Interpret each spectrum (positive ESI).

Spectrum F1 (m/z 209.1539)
1) Peak: 100.1120, Intensity: 1
2) Peak: 107.0854, Intensity: 1 C8H11+
3) Peak: 121.1009, Intensity: 1 C9H13+ (C4H8O2 lost)
4) Peak: 135.1168, Intensity: 1 C10H15+ (C3H6O2 lost)
5) Peak: 153.0910, Intensity: 1 C9H13O2+ (C4H8 lost)
6) Peak: 167.0857, Intensity: 1
7) Peak: 181.1011, Intensity: 2
8) Peak: 193.1219, Intensity: 1 C12H17O2+ (CH4 lost)
9) Peak: 194.1091, Intensity: 2
10) Peak: 209.1534, Intensity: 100 C13H21O2+ precursor
-> Likely formula C13H20O2 ([M+H]+, ion C13H21O2+). Estimated probability 0.77. RT = 18.4 min

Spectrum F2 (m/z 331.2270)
1) Peak: 157.1013, Intensity: 25 C12H13+
2) Peak: 159.1168, Intensity: 25 C12H15+
3) Peak: 171.1173, Intensity: 37 C13H15+
4) Peak: 243.2113, Intensity: 44 C18H27+ (C3H4O3 lost)
5) Peak: 253.1956, Intensity: 49 C19H25+ (C2H6O3 lost)
6) Peak: 255.2110, Intensity: 20 C19H27+ (C2H4O3 lost)
7) Peak: 271.2065, Intensity: 27
8) Peak: 285.2220, Intensity: 32 C20H29O+ (CH2O2 lost)
9) Peak: 299.2014, Intensity: 68
10) Peak: 331.2269, Intensity: 100 C21H31O3+ precursor
-> The ion is C21H31O3+. Estimated probability 1.00. RT = 20.6 min

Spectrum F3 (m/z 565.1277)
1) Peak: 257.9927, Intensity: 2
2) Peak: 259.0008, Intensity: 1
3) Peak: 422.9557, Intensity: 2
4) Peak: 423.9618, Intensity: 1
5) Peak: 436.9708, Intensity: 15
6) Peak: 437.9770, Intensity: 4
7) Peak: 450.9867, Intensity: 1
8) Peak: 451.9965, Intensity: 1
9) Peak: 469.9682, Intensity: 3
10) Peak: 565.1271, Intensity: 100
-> Ranked ion formulas (unconfirmed): C19H30KN2O15+, score 0.60. Top candidate: [M+K]+ of C19H30N2O15. Under C19H30KN2O15+: fragment formulas: 450.9867 C11H12KN2O15+, 436.9708 C10H10KN2O15+, 422.9557 C9H8KN2O15+, 259.0008 C11H8KO5+. RT = 24.8 min

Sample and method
Source given for the study: environmental samples
Mass spectrometer: Q Exactive
Preparation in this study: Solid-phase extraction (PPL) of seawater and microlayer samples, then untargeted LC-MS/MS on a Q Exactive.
Material: dissolved organic matter
Setting: seaspray mesocosm
Extract: solid-phase extraction (PPL)
Dataset: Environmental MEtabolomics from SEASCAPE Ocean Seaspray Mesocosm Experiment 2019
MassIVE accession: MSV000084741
